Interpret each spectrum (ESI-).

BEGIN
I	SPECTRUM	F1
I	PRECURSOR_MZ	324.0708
106.0417|558
108.0459|558 C6H6NO-
112.9762|838
120.0464|1626 C7H6NO-
134.0455|871 C4H8NO4-
142.0512|822 C6H8NO3-
148.0403|10000 C8H6NO2-
163.9889|674
174.9547|657
186.9272|641
193.8828|542
209.8254|674
250.0986|624
311.7104|575
END
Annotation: Best ion formula, uncertain: C14H14NO8-. This scan alone may not settle the call. Observed at 91 s. Energy setting: 15.

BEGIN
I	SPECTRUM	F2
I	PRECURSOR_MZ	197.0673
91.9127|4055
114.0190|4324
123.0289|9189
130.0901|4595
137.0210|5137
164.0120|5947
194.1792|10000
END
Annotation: Best ion formula, uncertain: C7H9N4O3-. This scan alone may not settle the call. Some main peaks are unassigned, so the spectrum may be mixed. Observed at 85 s. Energy setting: 15.

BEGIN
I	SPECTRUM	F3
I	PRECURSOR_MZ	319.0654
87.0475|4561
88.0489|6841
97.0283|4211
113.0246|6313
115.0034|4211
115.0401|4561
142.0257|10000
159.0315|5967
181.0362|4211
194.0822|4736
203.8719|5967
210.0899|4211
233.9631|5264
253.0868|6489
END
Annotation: Best ion formula, uncertain: C12H15O10-. This scan alone may not settle the call. Some main peaks are unassigned, so the spectrum may be mixed. Observed at 98 s. Energy setting: 15.

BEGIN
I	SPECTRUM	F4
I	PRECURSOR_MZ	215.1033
112.0758|7378 C6H10NO-
120.0448|2524 C7H6NO- loss of C2H9NO3
123.0102|2524
123.0321|1748
129.0544|1748 C6H9O3- loss of C3H6N2O
129.1018|5630
131.0850|4104
132.0887|6118
136.0771|9419 C8H10NO- loss of CH5NO3
139.0397|2136 C7H7O3- loss of C2H8N2O
157.0779|10000
173.0055|2136
173.0924|5342 C7H13N2O3- loss of C2H2O
175.0974|3203 C8H15O4- loss of CN2
END
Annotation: Best ion formula, uncertain: C9H15N2O4-. Observed at 97 s. Energy setting: 15.

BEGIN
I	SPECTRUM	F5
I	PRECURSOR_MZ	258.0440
118.9422|966
135.0451|863 C8H7O2-
148.0523|410
149.0607|4187 C9H9O2-
150.0665|936
162.0561|1389 C9H8NO2- loss of CH4O3S
163.0603|526
169.8057|442
176.0734|432 C10H10NO2- loss of H2O3S
178.0872|10000 C10H12NO2- loss of SO3
179.0926|1620
180.0671|1055 C9H10NO3- loss of CH2O2S
180.0907|453
258.0430|2568 precursor
END
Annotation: Best ion formula, uncertain: C10H12NO5S-. This scan alone may not settle the call. Observed at 84 s. Energy setting: 15.

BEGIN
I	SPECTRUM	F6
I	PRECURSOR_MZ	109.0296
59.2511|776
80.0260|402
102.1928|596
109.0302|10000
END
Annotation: Ion formula C6H5O2-; adduct and structure open. This scan alone may not settle the call. Observed at 129 s. Energy setting: 15.

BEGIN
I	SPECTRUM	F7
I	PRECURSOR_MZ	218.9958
113.0259|1313 C5H5O3-
121.0301|1276 C7H5O2- loss of H2O4S
123.0077|9004
124.0171|10000
128.0125|1545
139.0422|1962
139.1018|734
140.0390|1121
144.0461|696
157.0778|4336
164.0719|1313
165.0399|1043
166.8670|734
218.9928|927
END
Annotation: Likely formula C7H8O6S ([M-H]-, ion C7H7O6S-). Class: Organic sulfuric acids and derivatives. This scan alone may not settle the call. Observed at 101 s. Energy setting: 15.

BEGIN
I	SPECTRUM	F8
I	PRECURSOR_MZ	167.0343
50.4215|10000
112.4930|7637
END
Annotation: Best ion formula, uncertain: C8H7O4-. This scan alone may not settle the call. Some main peaks are unassigned, so the spectrum may be mixed. Observed at 88 s. Energy setting: 15.

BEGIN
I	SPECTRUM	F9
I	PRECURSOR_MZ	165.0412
65.9976|245 C3NO- loss of C3H5N3O
80.0231|148
106.0283|222
108.0202|6040 C4H2N3O- loss of C2H3NO
109.0165|219
109.0227|580
122.0350|213
146.1669|125
165.0410|10000 precursor
END
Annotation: [M-H]- of C6H6N4O2; best candidate, uncertain: 1-Methylxanthine, Cn1c(=O)[nH]c2nc[nH]c2c1=O. Observed at 108 s. Energy setting: 15.
Chance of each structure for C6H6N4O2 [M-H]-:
  1-Methylxanthine, Cn1c(=O)[nH]c2nc[nH]c2c1=O (0.55)
  3-imino-5-methylpyrrolo[3,4-c]pyrazole-4,6-diol, Cn1c(O)c2c(c1O)C(=N)N=N2 (0.27)
  not listed (0.18)

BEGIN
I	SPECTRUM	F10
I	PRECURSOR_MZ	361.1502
85.0293|527 C4H5O2-
113.0249|1082 C5H5O3-
121.0292|3066 C7H5O2-
121.0337|767
123.0455|2373 C7H7O2-
149.0568|591
178.9773|718
179.0322|536
181.0509|655 C9H9O4-
241.0040|939
265.1063|911 C14H17O5- loss of C2H8O4
283.1103|637
301.1307|546 C14H21O7- loss of C2H4O2
361.1496|10000 precursor
END
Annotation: Best ion formula, uncertain: C16H25O9-. Observed at 127 s. Energy setting: 15.

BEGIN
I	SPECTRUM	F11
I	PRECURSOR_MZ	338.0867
85.0292|355
113.0239|395
119.0500|652 C8H7O-
134.0598|648
147.0322|3459
148.0362|215
161.0466|255
162.0556|10000 C9H8NO2-
163.0589|1381
338.0872|396 precursor
END
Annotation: Likely formula C15H17NO8 ([M-H]-, ion C15H16NO8-). Observed at 111 s. Energy setting: 15.
Chance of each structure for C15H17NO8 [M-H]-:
  CC1C(=O)Nc2ccc(OC3OC(C(=O)O)C(O)C(O)C3O)cc21 (in silico) (0.14)
  not listed (0.86)

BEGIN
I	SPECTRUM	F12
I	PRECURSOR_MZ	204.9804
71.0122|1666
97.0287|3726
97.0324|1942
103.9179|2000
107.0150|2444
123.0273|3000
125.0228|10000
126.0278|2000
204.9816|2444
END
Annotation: Ion formula C6H5O6S-; adduct and structure open. This scan alone may not settle the call. Some main peaks are unassigned, so the spectrum may be mixed. Observed at 93 s. Energy setting: 15.

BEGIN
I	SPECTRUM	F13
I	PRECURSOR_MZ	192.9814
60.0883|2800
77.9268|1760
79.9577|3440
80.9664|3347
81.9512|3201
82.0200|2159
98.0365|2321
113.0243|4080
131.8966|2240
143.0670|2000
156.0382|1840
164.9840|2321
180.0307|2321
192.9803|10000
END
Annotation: Ion formula C5H5O6S-; adduct and structure open. This scan alone may not settle the call. Some main peaks are unassigned, so the spectrum may be mixed. Observed at 80 s. Energy setting: 15.

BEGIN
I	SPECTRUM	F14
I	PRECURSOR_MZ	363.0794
109.0281|10000
111.0454|1761 C6H7O2-
113.0234|2020
137.0228|1865
142.0696|1917
146.0599|2020
155.9913|2020
164.0573|4353
165.0429|2487 C6H5N4O2-
189.2351|1761
197.0647|3108
200.9866|3887
288.0904|1865
295.9803|2124
END
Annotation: Ion formula C12H11N8O6-; adduct and structure open. This scan alone may not settle the call. Observed at 106 s. Energy setting: 15.
Chance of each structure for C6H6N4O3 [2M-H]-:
  1-methyluric acid, Cn1c(=O)[nH]c2[nH]c(=O)[nH]c2c1=O (0.30)
  3-methyluric acid, Cn1c(=O)[nH]c(=O)c2[nH]c(=O)[nH]c21 (0.08)
  9-Methyluric acid, Cn1c(=O)[nH]c2c(=O)[nH]c(=O)[nH]c21 (0.05)
  7-Methyluric acid, Cn1c(=O)[nH]c2[nH]c(=O)[nH]c(=O)c21 (0.03)
  not listed (0.54)

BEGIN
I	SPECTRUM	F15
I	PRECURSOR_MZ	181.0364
68.9040|415
83.0245|1102 C3H3N2O- loss of C3H2N2O2
93.9710|594
96.0211|420 C3H2N3O- loss of C3H3NO2
102.0908|418
110.0348|387 C4H4N3O- loss of C2HNO2
136.0348|638
136.9525|406
138.0304|4468 C5H4N3O2- loss of HNCO
138.0518|818
138.0563|1980
139.0362|1261
140.0340|536
181.0359|10000 precursor
END
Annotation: [M-H]- of C6H6N4O3; best candidate, uncertain: 1-methyluric acid, Cn1c(=O)[nH]c2[nH]c(=O)[nH]c2c1=O. Observed at 99 s. Energy setting: 15.
Chance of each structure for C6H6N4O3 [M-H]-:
  1-methyluric acid, Cn1c(=O)[nH]c2[nH]c(=O)[nH]c2c1=O (0.62)
  3-methyluric acid, Cn1c(=O)[nH]c(=O)c2[nH]c(=O)[nH]c21 (0.06)
  7-hydroxy-4a,5-dihydro-1H-pteridine-2,4-dione, O=C1NC(=O)C2NC=C(O)N=C2N1 (0.05)
  not listed (0.27)

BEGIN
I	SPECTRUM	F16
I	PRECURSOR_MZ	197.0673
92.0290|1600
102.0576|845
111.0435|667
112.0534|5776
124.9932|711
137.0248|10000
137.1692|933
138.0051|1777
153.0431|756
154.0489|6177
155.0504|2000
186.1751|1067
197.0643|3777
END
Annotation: Ion formula C7H9N4O3-; adduct and structure open. This scan alone may not settle the call. Observed at 109 s. Energy setting: 15.

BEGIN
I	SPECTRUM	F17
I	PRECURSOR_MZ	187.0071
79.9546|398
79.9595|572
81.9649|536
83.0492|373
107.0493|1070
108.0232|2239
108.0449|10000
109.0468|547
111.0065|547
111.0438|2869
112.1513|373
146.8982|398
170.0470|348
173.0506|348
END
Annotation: Best ion formula, uncertain: C7H7O4S-. The call may need more than this one scan. Some main peaks are unassigned, so the spectrum may be mixed. Observed at 82 s. Energy setting: 15.

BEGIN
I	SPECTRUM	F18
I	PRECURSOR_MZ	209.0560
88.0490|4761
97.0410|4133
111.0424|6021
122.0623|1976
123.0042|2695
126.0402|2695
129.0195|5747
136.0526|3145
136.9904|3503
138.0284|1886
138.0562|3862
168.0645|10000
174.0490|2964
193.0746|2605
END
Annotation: Unknown. Observed at 114 s. Energy setting: 15.

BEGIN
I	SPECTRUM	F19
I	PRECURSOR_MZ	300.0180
79.9584|2050
106.9810|1957 C2H3O3S-
119.0506|7124 C8H7O-
121.0299|1780 C7H5O2-
124.0077|10000
148.0770|5986 C9H10NO-
149.0242|3018 C8H5O3-
164.0494|1068
176.0719|8921 C10H10NO2-
177.0757|1361
193.0144|2385 C9H5O5-
208.0381|1863
220.0616|2494 C11H10NO4- loss of SO3
223.0606|3269
END
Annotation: Likely formula C11H11NO7S ([M-H]-, ion C11H10NO7S-). Observed at 130 s. Energy setting: 15.
Chance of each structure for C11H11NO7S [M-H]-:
  2-[[(E)-3-(3-sulfooxyphenyl)prop-2-enoyl]amino]acetic acid, O=C(O)CNC(=O)C=Cc1cccc(OS(=O)(=O)O)c1 (0.20)
  C=C(C(=O)NCC(=O)O)c1ccc(OS(=O)(=O)O)cc1 (in silico) (0.03)
  not listed (0.77)

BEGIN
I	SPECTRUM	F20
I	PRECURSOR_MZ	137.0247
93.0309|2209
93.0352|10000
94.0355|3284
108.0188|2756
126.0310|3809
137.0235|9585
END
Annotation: Likely formula C7H6O3 ([M-H]-, ion C7H5O3-). Observed at 126 s. Energy setting: 15.

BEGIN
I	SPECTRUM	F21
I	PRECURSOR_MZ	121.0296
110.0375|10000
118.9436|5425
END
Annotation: Best ion formula, uncertain: C7H5O2-. This ion alone may not settle the call. Some main peaks are unassigned, so the spectrum may be mixed. Observed at 130 s. Energy setting: 15.

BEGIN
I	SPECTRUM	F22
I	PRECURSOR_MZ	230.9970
79.9564|409
105.0353|469 C7H5O-
107.0503|10000 C7H7O-
108.0456|936
108.0544|932
109.0285|445 C6H5O2-
134.0301|291
150.0579|540
151.0400|1394 C8H7O3- (piece *Oc1cccc(CC(=O)O)c1)
152.0353|777
153.0356|380
187.0072|2634 C7H7O4S- loss of CO2
216.8891|309
230.9986|754 precursor
END
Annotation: Likely 3-Hydroxyphenylaceitic acid sulfate, O=C(O)Cc1cccc(OS(=O)(=O)O)c1 (C8H8O6S, [M-H]-). Observed at 126 s. Energy setting: 15.
Chance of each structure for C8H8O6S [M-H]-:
  3-Hydroxyphenylaceitic acid sulfate, O=C(O)Cc1cccc(OS(=O)(=O)O)c1 (0.72)
  not listed (0.28)

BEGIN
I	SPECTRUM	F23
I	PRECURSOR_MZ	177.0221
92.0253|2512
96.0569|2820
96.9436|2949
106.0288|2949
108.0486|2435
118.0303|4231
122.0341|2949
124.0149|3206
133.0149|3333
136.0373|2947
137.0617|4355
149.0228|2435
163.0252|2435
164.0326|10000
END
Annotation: Best ion formula, uncertain: C6H7O6-. What was isolated is the M+2 isotope of that ion. Observed at 113 s. Energy setting: 15.

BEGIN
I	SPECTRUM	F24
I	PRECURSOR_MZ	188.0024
79.9581|1205
80.9626|616
83.0510|659
85.0292|885 C4H5O2-
107.0391|1440
107.0510|1008
108.0198|2346
108.0453|10000 C6H6NO- loss of SO3
108.1150|575
109.0301|2189 C6H5O2- loss of HNO2S
109.0373|939
109.0485|699
111.0442|2161
160.0620|617
END
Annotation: Likely formula C6H7NO4S ([M-H]-, ion C6H6NO4S-). This scan alone may not settle the call. Observed at 83 s. Energy setting: 15.
Chance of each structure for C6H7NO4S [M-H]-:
  2-aminophenol-4-sulfonic acid, Nc1cc(S(=O)(=O)O)ccc1O (0.13)
  not listed (0.87)

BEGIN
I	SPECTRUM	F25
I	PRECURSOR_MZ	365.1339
116.0505|1382 C8H6N-
130.0654|2477 C9H8N-
144.0681|1298 C6H10NO3-
156.0804|1340
158.0607|2219 C10H8NO-
160.0393|10000 C9H6NO2-
161.0425|1643
162.0181|1812
175.0244|1539 C6H7O6-
183.0907|1423
188.9878|1487
245.0916|7017 C13H13N2O3-
306.0322|1633
321.0567|1942
END
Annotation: [M-H]- of C17H22N2O7; probably Tryptophan 2-C-mannoside, NC(Cc1c(C2OC(CO)C(O)C(O)C2O)[nH]c2ccccc12)C(=O)O or a near isomer. This scan alone may not settle the call. Observed at 112 s. Energy setting: 15.
Chance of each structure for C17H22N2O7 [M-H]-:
  Tryptophan 2-C-mannoside, NC(Cc1c(C2OC(CO)C(O)C(O)C2O)[nH]c2ccccc12)C(=O)O (0.07)
  O=C(O)C1Cc2c([nH]c3ccccc23)C(C(O)C(O)C(O)C(O)CO)N1 (0.04)
  not listed (0.89)

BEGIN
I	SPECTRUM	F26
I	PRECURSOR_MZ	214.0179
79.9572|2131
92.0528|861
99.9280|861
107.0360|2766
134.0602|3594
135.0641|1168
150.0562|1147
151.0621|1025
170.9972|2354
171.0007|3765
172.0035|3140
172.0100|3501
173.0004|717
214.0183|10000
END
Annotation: Best ion formula, uncertain: C8H8NO4S-. This scan alone may not settle the call. Observed at 75 s. Energy setting: 15.

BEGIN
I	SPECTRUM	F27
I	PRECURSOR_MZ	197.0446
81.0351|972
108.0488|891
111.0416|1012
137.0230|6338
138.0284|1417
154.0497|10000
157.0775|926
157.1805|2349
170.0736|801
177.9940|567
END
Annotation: Ion formula C9H9O5-; adduct and structure open. This scan alone may not settle the call. Some main peaks are unassigned, so the spectrum may be mixed. Observed at 97 s. Energy setting: 15.

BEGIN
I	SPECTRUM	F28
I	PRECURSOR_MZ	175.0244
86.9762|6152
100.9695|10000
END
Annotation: Ion formula C6H7O6-; adduct and structure open. This scan alone may not settle the call. Some main peaks are unassigned, so the spectrum may be mixed. Observed at 90 s. Energy setting: 15.

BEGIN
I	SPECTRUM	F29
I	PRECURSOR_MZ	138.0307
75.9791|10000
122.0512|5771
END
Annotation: Ion formula C5H4N3O2-; adduct and structure open. May be an in-source fragment. Some main peaks are unassigned, so the spectrum may be mixed. Observed at 104 s. Energy setting: 15.

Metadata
Acquired on: Waters SYNAPT G2-S
